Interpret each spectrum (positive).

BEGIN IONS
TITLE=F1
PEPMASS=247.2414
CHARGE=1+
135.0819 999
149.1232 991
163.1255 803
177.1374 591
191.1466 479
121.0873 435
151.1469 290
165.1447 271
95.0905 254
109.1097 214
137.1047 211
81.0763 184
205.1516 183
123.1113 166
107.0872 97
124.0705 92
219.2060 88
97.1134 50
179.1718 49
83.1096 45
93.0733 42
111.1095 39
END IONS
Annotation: Composition C18H31+; not identified further. This scan alone may not settle the call. Some main peaks are unassigned, so the spectrum may be mixed. Retention 583 s.

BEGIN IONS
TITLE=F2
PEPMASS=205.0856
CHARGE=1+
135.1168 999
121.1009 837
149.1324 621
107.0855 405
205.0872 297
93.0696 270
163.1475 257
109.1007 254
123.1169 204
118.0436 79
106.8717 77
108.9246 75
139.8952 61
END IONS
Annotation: Composition C12H13O3+; not identified further. Retention 589 s.

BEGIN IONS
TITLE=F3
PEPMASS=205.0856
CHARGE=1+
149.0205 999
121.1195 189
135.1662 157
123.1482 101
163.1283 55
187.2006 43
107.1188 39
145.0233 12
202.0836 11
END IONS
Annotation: Tentative composition C12H13O3+. Some main peaks are unassigned, so the spectrum may be mixed. Retention 589 s.

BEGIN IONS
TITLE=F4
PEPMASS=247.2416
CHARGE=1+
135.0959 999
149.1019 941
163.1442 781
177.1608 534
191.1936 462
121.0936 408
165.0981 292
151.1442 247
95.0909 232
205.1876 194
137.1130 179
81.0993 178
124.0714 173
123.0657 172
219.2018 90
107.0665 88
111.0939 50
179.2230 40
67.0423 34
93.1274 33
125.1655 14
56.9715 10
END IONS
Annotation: Composition C18H31+; not identified further. This scan alone may not settle the call. Some main peaks are unassigned, so the spectrum may be mixed. Retention 595 s.

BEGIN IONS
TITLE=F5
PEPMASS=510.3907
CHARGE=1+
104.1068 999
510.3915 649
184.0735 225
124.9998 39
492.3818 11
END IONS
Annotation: Probably LPC O-18:0, C26H56NO6P, as [M+H]+. Retention 597 s.
Peaks:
510.3915 = precursor
184.0735 = C5H15NO4P+
104.1068 = C5H14NO+

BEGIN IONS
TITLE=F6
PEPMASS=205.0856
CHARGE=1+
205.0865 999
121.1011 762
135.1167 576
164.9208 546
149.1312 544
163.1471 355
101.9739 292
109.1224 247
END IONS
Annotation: Composition C12H13O3+; not identified further. This scan alone may not settle the call. Retention 600 s.

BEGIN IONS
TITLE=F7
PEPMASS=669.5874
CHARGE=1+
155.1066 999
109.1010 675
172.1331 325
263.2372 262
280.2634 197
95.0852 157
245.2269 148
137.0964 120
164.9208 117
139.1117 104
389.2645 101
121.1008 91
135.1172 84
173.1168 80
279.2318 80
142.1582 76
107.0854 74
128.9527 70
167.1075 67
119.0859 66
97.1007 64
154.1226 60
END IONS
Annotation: Fragments with one fitting formula: 172.1331 C9H18NO2+, 155.1066 C9H15O2+, 154.1226 C9H16NO+, 139.1117 C9H15O+, 137.0964 C9H13O+, 135.1172 C10H15+, 121.1008 C9H13+, 119.0859 C9H11+, 109.1010 C8H13+, 107.0854 C8H11+, 97.1007 C7H13+, 95.0852 C7H11+. Formula: undetermined. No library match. Retention 606 s.

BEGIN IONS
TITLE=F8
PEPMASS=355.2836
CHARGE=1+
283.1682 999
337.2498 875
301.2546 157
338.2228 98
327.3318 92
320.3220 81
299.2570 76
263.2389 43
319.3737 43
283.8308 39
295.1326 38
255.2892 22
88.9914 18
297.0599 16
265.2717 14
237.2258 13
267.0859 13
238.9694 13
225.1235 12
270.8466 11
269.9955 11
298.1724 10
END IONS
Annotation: Composition C21H39O4+; not identified further. This scan alone may not settle the call. Some main peaks are unassigned, so the spectrum may be mixed. Retention 621 s.

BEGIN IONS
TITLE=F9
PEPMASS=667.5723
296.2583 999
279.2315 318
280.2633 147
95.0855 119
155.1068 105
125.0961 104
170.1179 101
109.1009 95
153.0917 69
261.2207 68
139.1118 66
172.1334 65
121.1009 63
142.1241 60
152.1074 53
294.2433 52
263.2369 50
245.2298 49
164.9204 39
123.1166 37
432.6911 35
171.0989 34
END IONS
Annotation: Fragments with one fitting formula: 172.1334 C9H18NO2+, 170.1179 C9H16NO2+, 155.1068 C9H15O2+, 152.1074 C9H14NO+, 139.1118 C9H15O+, 125.0961 C8H13O+, 121.1009 C9H13+, 109.1009 C8H13+, 95.0855 C7H11+. Formula candidates: C38H75N4O5+ 0.30. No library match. Retention 629 s.

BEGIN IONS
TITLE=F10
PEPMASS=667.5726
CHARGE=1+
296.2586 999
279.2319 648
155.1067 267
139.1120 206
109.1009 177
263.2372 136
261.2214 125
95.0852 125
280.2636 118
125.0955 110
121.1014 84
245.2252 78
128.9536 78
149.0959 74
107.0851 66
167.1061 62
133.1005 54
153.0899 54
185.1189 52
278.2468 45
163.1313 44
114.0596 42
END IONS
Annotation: Fragments with one fitting formula: 155.1067 C9H15O2+, 149.0959 C10H13O+, 139.1120 C9H15O+, 133.1005 C10H13+, 121.1014 C9H13+, 109.1009 C8H13+, 107.0851 C8H11+, 95.0852 C7H11+. Formula: undetermined. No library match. Retention 645 s.

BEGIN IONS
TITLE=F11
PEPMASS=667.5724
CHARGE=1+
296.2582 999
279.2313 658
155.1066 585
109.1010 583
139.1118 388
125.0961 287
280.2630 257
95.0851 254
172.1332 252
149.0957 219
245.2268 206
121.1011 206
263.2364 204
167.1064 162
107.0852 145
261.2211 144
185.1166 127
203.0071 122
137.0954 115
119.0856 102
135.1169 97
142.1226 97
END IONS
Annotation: Fragments with one fitting formula: 172.1332 C9H18NO2+, 155.1066 C9H15O2+, 142.1226 C8H16NO+, 139.1118 C9H15O+, 135.1169 C10H15+, 125.0961 C8H13O+, 121.1011 C9H13+, 119.0856 C9H11+, 109.1010 C8H13+, 107.0852 C8H11+, 95.0851 C7H11+. Formula candidates: C38H75N4O5+ 0.21. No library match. Retention 655 s.

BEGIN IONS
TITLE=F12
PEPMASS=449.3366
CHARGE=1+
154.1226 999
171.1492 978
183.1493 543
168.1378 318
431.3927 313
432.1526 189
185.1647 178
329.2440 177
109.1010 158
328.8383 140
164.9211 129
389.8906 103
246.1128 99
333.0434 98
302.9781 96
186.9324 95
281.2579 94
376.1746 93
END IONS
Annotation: Tentative composition C26H45N2O4+. Retention 660 s.
Peaks:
329.2440 = C17H33N2O4+
281.2579 = C17H33N2O+
246.1128 = C14H16NO3+
185.1647 = C10H21N2O+
183.1493 = C10H19N2O+
171.1492 = C9H19N2O+
168.1378 = C10H18NO+
154.1226 = C9H16NO+
109.1010 = C8H13+

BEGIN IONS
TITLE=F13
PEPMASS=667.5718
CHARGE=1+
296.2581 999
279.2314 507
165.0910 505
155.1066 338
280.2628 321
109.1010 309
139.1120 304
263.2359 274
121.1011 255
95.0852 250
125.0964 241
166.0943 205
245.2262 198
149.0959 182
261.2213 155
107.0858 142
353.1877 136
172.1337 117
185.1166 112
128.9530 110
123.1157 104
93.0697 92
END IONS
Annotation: Fragments with one fitting formula: 172.1337 C9H18NO2+, 155.1066 C9H15O2+, 149.0959 C10H13O+, 139.1120 C9H15O+, 125.0964 C8H13O+, 121.1011 C9H13+, 109.1010 C8H13+, 107.0858 C8H11+, 95.0852 C7H11+, 93.0697 C7H9+. Formula candidates: C38H75N4O5+ 0.12. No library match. Retention 665 s.

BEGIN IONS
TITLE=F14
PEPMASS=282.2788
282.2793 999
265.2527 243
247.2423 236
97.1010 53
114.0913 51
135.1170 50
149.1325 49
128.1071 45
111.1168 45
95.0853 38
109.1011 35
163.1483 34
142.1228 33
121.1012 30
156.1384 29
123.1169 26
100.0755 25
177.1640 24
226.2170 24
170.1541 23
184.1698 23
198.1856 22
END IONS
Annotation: Tentatively the lipid FA 18:1 amide (C18H35NO, [M+H]+). Retention 668 s.
Peaks:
282.2793 = precursor
265.2527 = C18H33O+
247.2423 = C18H31+
226.2170 = C14H28NO+
198.1856 = C12H24NO+
184.1698 = C11H22NO+
170.1541 = C10H20NO+
156.1384 = C9H18NO+
149.1325 = C11H17+
142.1228 = C8H16NO+
135.1170 = C10H15+
128.1071 = C7H14NO+
123.1169 = C9H15+
121.1012 = C9H13+
114.0913 = C6H12NO+
111.1168 = C8H15+
109.1011 = C8H13+
100.0755 = C5H10NO+
97.1010 = C7H13+
95.0853 = C7H11+

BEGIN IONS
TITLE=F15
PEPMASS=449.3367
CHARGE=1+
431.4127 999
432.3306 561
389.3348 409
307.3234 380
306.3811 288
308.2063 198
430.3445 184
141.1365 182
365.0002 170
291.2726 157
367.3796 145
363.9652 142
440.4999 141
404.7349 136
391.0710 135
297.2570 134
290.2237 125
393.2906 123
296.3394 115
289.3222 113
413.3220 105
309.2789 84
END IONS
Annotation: Tentative composition C26H45N2O4+. This scan alone may not settle the call. Retention 669 s.

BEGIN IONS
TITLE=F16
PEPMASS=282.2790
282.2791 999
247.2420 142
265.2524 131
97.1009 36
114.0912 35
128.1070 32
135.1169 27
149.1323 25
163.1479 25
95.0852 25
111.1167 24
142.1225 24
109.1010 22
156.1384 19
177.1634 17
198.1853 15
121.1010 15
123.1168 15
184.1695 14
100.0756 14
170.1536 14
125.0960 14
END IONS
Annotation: Tentatively the lipid FA 18:1 amide (C18H35NO, [M+H]+). Retention 678 s.
Peaks:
282.2791 = precursor
265.2524 = C18H33O+
247.2420 = C18H31+
198.1853 = C12H24NO+
184.1695 = C11H22NO+
170.1536 = C10H20NO+
156.1384 = C9H18NO+
149.1323 = C11H17+
142.1225 = C8H16NO+
135.1169 = C10H15+
128.1070 = C7H14NO+
125.0960 = C8H13O+
123.1168 = C9H15+
121.1010 = C9H13+
114.0912 = C6H12NO+
111.1167 = C8H15+
109.1010 = C8H13+
100.0756 = C5H10NO+
97.1009 = C7H13+
95.0852 = C7H11+

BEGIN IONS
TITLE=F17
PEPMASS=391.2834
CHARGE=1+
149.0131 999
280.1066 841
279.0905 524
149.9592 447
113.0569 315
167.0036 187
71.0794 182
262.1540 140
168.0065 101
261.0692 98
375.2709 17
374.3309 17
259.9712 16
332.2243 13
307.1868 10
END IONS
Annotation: Tentative composition C24H39O4+. This scan alone may not settle the call. Some main peaks are unassigned, so the spectrum may be mixed. Retention 684 s.

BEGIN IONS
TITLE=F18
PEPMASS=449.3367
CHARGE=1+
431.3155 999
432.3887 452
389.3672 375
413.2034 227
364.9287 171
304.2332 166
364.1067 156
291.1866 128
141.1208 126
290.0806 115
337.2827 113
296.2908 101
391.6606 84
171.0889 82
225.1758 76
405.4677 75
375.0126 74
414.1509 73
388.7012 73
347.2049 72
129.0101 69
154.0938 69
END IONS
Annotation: Tentative composition C26H45N2O4+. This scan alone may not settle the call. Retention 687 s.

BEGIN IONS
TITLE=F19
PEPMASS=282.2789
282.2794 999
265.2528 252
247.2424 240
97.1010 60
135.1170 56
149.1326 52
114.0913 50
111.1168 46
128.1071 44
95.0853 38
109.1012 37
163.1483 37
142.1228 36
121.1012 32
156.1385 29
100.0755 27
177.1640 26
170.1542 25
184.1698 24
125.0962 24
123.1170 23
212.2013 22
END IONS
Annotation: Tentatively the lipid FA 18:1 amide (C18H35NO, [M+H]+). Retention 688 s.
Peaks:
282.2794 = precursor
265.2528 = C18H33O+
247.2424 = C18H31+
212.2013 = C13H26NO+
184.1698 = C11H22NO+
170.1542 = C10H20NO+
156.1385 = C9H18NO+
149.1326 = C11H17+
142.1228 = C8H16NO+
135.1170 = C10H15+
128.1071 = C7H14NO+
125.0962 = C8H13O+
123.1170 = C9H15+
121.1012 = C9H13+
114.0913 = C6H12NO+
111.1168 = C8H15+
109.1012 = C8H13+
100.0755 = C5H10NO+
97.1010 = C7H13+
95.0853 = C7H11+

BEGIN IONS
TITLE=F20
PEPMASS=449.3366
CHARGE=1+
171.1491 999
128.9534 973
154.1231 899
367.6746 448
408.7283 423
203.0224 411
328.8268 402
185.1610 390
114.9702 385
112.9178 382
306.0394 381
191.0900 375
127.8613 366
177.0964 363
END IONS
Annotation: Tentative composition C26H45N2O4+. Retention 697 s.

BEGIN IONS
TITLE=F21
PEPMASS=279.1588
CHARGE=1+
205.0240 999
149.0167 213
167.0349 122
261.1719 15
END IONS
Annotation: Tentative composition C16H23O4+. This scan alone may not settle the call. Some main peaks are unassigned, so the spectrum may be mixed. Retention 706 s.

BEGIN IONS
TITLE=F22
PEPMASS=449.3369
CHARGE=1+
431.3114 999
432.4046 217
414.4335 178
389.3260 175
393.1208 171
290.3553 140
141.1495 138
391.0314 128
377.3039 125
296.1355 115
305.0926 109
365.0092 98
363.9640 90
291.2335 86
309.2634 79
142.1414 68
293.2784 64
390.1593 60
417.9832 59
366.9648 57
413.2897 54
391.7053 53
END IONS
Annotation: Tentative composition C26H45N2O4+. This scan alone may not settle the call. Some main peaks are unassigned, so the spectrum may be mixed. Retention 707 s.

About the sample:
Species: Homo sapiens
Sample: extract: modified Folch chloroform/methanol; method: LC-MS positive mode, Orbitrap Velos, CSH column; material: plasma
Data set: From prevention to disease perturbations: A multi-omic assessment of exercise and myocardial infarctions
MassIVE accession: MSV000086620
